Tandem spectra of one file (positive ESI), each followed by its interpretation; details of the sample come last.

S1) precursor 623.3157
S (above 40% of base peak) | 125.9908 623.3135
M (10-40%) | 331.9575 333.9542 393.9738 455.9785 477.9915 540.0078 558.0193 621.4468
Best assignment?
Best ion formula, uncertain: C27H53NaO12P+. A better scan would help confirm this. It comes off at 451 s.

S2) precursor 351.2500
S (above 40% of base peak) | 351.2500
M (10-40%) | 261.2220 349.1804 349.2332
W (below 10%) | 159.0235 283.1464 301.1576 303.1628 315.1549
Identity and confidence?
Best ion formula, uncertain: C19H36NaO4+. Another ion of the same compound would help confirm this. It comes off at 437 s.

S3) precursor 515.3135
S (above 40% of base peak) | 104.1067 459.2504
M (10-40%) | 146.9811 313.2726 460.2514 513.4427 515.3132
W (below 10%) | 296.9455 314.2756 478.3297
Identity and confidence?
Losses from the precursor: C4H8 to 459.2504. Small ions: 104.1067 C5H14NO+. Often a marker: 104.1067 (choline); isomers are possible. It comes off at 414 s.

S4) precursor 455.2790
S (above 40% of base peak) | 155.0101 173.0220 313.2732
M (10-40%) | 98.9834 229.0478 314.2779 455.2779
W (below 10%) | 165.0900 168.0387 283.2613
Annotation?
A weak lead: LPG O-15:1, C21H43O8P, [M+H]+. (p = 0.64). It comes off at 398 s.
Fragment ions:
455.2779 precursor
313.2732 C19H37O3+
283.2613 C18H35O2+
229.0478 C6H14O7P+
173.0220 C3H10O6P+
165.0900 C10H13O2+
155.0101 C3H8O5P+
98.9834 H4O4P+

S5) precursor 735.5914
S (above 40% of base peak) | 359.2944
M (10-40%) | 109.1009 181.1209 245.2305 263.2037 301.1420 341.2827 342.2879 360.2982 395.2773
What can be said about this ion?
Tentatively CC(CCC(=O)OC1CCC2(C)C(CCC3C2CCC2(C)C(C(C)CCC(=O)O)CCC32)C1)C1CCC2C3CCC4CC(O)CCC4(C)C3CCC12C or a related isomer (C48H78O5, [M+H]+). Likely class: Steroids and steroid derivatives. A better scan would help confirm this. (p = 0.51). It comes off at 464 s.
Ranked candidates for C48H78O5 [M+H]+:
CC(CCC(=O)OC1CCC2(C)C(CCC3C2CCC2(C)C(C(C)CCC(=O)O)CCC32)C1)C1CCC2C3CCC4CC(O)CCC4(C)C3CCC12C (0.17)
CC(CCC(=O)OC(=O)CCC(C)C1CCC2C3CCC4CC(O)CCC4(C)C3CCC12C)C1CCC2C3CCC4CC(O)CCC4(C)C3CCC12C (0.09)
none of these (0.74)
Fragment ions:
395.2773 C23H39O5+
359.2944 C24H39O2+
341.2827 C24H37O+
301.1420 C18H21O4+
109.1009 C8H13+

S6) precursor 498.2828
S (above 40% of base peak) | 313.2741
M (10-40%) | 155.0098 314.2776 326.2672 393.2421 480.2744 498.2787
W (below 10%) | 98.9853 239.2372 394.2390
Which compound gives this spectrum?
Likely the lipid LPS 16:0 (C22H44NO9P, [M+H]+). (p = 0.74). It comes off at 397 s.
Fragment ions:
498.2787 precursor
480.2744 C22H43NO8P+ (loss of H2O)
393.2421 C19H38O6P+
326.2672 C19H36NO3+
313.2741 C19H37O3+
239.2372 C16H31O+
155.0098 C3H8O5P+

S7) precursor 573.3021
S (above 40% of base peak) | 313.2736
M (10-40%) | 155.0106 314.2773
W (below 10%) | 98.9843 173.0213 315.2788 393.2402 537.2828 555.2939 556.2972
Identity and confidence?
Likely the lipid LPI 16:0 (C25H49O12P, [M+H]+). (p = 0.88). It comes off at 382 s.
Fragment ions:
555.2939 C25H48O11P+ (loss of H2O)
537.2828 C25H46O10P+ (loss of 2 H2O)
393.2402 C19H38O6P+
313.2736 C19H37O3+
155.0106 C3H8O5P+
98.9843 H4O4P+

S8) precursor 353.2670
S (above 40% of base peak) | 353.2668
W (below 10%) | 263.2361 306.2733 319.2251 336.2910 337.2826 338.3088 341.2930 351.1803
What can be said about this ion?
Best ion formula, uncertain: C19H38NaO4+. A better scan would help confirm this. It comes off at 463 s.

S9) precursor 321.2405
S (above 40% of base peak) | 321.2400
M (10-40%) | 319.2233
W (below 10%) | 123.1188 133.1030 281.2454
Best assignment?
Best ion formula, uncertain: C18H34NaO3+. A better scan would help confirm this. It comes off at 446 s.

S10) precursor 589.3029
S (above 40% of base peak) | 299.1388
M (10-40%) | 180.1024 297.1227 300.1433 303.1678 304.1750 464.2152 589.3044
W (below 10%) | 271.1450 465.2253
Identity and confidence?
Tentatively C=CC1=C(C)C(Cc2[nH]c(Cc3[nH]c(C=C4NC(=O)C(C)=C4CC)c(C)c3CCC(=O)O)c(CCC(=O)O)c2C)NC1=O or a related isomer (C33H40N4O6, [M+H]+). (p = 0.51). It comes off at 441 s.
Fragment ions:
589.3044 precursor
465.2253 C28H33O6+
464.2152 C26H30N3O5+
304.1750 C14H26NO6+
299.1388 C17H19N2O3+
297.1227 C17H17N2O3+
271.1450 C16H19N2O2+
180.1024 C10H14NO2+

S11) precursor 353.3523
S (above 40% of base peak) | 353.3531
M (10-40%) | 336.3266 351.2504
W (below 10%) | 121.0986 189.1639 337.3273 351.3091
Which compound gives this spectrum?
C22H45N2O+; most likely C22H44N2O as [M+H]+. No structure assigned. (p = 0.73). It comes off at 422 s.
Ranked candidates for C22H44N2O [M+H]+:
4-amino-N-[(Z)-octadec-9-enyl]butanamide, CCCCCCCCC=CCCCCCCCCNC(=O)CCCN (0.07)
none of these (0.93)
Fragment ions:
353.3531 precursor
336.3266 C22H42NO+ (loss of NH3)
189.1639 C14H21+

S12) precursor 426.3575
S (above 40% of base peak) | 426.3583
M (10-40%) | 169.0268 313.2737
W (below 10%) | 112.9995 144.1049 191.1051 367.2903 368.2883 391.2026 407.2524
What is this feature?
Composition C25H48NO4+; not identified further. A better scan would help confirm this. It comes off at 470 s.

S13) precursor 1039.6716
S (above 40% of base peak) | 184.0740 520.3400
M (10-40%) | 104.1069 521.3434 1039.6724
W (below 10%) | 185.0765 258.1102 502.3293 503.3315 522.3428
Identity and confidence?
Best ion formula, uncertain: C52H101N2O14P2+. It comes off at 390 s.

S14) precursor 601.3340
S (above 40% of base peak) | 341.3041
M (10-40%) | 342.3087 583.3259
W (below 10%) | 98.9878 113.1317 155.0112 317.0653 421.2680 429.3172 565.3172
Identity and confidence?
Likely the lipid LPI 18:0 (C27H53O12P, [M+H]+). (p = 0.78). It comes off at 451 s.
Fragment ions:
583.3259 C27H52O11P+ (loss of H2O)
565.3172 C27H50O10P+ (loss of 2 H2O)
341.3041 C21H41O3+
155.0112 C3H8O5P+
113.1317 C8H17+

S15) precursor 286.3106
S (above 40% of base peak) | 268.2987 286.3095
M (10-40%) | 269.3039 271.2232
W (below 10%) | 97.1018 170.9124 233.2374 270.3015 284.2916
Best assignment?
C18H40NO+; most likely C18H39NO as [M+H]+. No structure assigned. A better scan would help confirm this. (p = 0.92). It comes off at 427 s.
Fragment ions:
286.3095 precursor
268.2987 C18H38N+ (loss of H2O)
97.1018 C7H13+

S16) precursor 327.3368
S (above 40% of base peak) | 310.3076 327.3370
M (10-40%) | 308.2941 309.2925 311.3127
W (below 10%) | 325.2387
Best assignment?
Composition C20H43N2O+; not identified further. A better scan would help confirm this. It comes off at 402 s.

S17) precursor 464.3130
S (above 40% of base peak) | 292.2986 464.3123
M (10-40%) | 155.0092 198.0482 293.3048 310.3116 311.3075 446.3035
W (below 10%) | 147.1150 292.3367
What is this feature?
A weak lead: LPE O-18:2, C23H46NO6P, [M+H]+. A better scan would help confirm this. (p = 0.52). It comes off at 444 s.
Fragment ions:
464.3123 precursor
446.3035 C23H45NO5P+ (loss of H2O)
310.3116 C20H40NO+
292.2986 C20H38N+

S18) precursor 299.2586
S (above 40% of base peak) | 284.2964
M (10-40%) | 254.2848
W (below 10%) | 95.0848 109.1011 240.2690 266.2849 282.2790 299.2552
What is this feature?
Composition C18H35O3+; not identified further. A better scan would help confirm this. Much of the strong signal is not assigned to this ion. It comes off at 385 s.

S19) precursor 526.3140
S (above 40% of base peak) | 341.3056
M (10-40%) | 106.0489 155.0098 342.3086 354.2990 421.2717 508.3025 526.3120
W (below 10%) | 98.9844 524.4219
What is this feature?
Likely the lipid LPS 18:0 (C24H48NO9P, [M+H]+). (p = 0.75). It comes off at 462 s.
Fragment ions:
526.3120 precursor
508.3025 C24H47NO8P+ (loss of H2O)
421.2717 C21H42O6P+
354.2990 C21H40NO3+
341.3056 C21H41O3+
155.0098 C3H8O5P+
106.0489 C3H8NO3+
98.9844 H4O4P+

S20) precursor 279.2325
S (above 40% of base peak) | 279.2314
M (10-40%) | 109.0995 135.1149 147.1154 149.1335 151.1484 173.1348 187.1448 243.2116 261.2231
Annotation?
Composition C18H31O2+; not identified further. It comes off at 473 s.

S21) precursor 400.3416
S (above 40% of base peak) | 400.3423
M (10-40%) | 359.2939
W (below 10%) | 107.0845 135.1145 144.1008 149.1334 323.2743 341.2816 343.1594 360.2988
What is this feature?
Composition C23H46NO4+; not identified further. It comes off at 454 s.

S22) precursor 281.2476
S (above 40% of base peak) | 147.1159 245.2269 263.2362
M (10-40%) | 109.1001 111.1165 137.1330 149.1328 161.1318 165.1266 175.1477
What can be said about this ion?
C18H33O2+; most likely C18H32O2 as [M+H]+. No structure assigned. (p = 0.78). It comes off at 448 s.
Fragment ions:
263.2362 C18H31O+ (loss of H2O)
245.2269 C18H29+ (loss of 2 H2O)
165.1266 C11H17O+
149.1328 C11H17+
147.1159 C11H15+
137.1330 C10H17+
111.1165 C8H15+
109.1001 C8H13+

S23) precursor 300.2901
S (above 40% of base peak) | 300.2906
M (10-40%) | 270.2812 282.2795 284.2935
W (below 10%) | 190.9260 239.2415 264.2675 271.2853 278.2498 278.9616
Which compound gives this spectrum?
C18H38NO2+; most likely C18H37NO2 as [M+H]+. No structure assigned. It comes off at 413 s.

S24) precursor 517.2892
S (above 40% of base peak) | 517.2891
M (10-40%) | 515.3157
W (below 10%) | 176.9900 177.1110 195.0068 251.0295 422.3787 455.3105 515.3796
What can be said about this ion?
Best ion formula, uncertain: C24H47NaO8P+. A better scan would help confirm this. It comes off at 458 s.

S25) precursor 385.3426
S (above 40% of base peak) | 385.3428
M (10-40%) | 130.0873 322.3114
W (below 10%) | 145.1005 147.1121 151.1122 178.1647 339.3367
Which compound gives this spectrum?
C22H45N2O3+; most likely C22H44N2O3 as [M+H]+. No structure assigned. (p = 0.94). It comes off at 397 s.
Ranked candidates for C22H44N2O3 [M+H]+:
2-amino-6-(hexadecanoylamino)hexanoic acid, CCCCCCCCCCCCCCCC(=O)NCCCCC(N)C(=O)O (0.09)
Lys-C16:0, CCCCCCCCCCCCCCCC(=O)NC(CCCCN)C(=O)O (0.04)
none of these (0.87)
Fragment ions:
385.3428 precursor
339.3367 C21H43N2O+ (loss of CH2O2)
322.3114 C21H40NO+ (loss of CH5NO2)
151.1122 C10H15O+
147.1121 C6H15N2O2+
145.1005 C11H13+
130.0873 C6H12NO2+

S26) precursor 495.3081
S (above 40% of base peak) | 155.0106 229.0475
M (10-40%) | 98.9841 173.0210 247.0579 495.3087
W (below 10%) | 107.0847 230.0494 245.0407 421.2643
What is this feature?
Likely the lipid LPG O-18:2 (C24H47O8P, [M+H]+). (p = 0.74). It comes off at 458 s.
Fragment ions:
495.3087 precursor
247.0579 C6H16O8P+
229.0475 C6H14O7P+
173.0210 C3H10O6P+
155.0106 C3H8O5P+
98.9841 H4O4P+

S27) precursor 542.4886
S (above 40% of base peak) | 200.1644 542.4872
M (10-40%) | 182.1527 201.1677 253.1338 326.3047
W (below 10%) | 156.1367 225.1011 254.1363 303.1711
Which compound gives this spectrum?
Formula candidates: C31H64N3O4+ (52% of fragment height). It comes off at 458 s.

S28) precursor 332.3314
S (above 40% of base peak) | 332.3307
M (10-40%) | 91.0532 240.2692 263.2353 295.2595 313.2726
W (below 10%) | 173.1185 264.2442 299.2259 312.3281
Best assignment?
Likely Benzyl-dimethyl-tetradecylammonium, CCCCCCCCCCCCCC[N+](C)(C)Cc1ccccc1 or a close isomer (C23H42N, [M]+). It comes off at 472 s.

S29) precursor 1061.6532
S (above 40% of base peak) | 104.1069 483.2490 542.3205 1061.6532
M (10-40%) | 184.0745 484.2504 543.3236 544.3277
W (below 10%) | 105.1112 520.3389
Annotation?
Best ion formula, uncertain: C52H100N2NaO14P2+. (p = 0.90). It comes off at 391 s.
Fragment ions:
1061.6532 precursor
104.1069 C5H14NO+

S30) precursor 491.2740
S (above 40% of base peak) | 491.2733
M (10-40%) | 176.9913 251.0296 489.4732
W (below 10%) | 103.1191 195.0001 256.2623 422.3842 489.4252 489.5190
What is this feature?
Composition C22H45NaO8P+; not identified further. Another ion of the same compound would help confirm this. It comes off at 444 s.

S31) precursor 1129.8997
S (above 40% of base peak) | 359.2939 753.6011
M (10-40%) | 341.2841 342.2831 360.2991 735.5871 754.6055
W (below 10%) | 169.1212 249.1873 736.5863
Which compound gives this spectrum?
Unassigned. It comes off at 465 s.

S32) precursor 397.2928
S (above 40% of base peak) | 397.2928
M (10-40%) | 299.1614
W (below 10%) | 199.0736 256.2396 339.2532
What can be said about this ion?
Composition C21H42NaO5+; not identified further. Another ion of the same compound would help confirm this. It comes off at 442 s.

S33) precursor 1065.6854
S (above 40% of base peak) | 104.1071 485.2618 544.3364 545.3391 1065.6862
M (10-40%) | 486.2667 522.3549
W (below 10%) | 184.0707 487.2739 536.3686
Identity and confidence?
Composition C52H104N2NaO14P2+; not identified further. (p = 0.97). It comes off at 433 s.
Fragment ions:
1065.6862 precursor
104.1071 C5H14NO+

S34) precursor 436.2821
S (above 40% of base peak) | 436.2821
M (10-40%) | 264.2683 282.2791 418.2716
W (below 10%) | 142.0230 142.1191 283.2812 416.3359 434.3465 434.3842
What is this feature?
Best ion formula, uncertain: C21H43NO6P+. It comes off at 382 s.

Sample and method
Species: Homo sapiens
MS platform: maXis
Study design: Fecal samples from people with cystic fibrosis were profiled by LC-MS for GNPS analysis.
Material: feces
Clinical group: cystic fibrosis
Title: CF Fecal study
MassIVE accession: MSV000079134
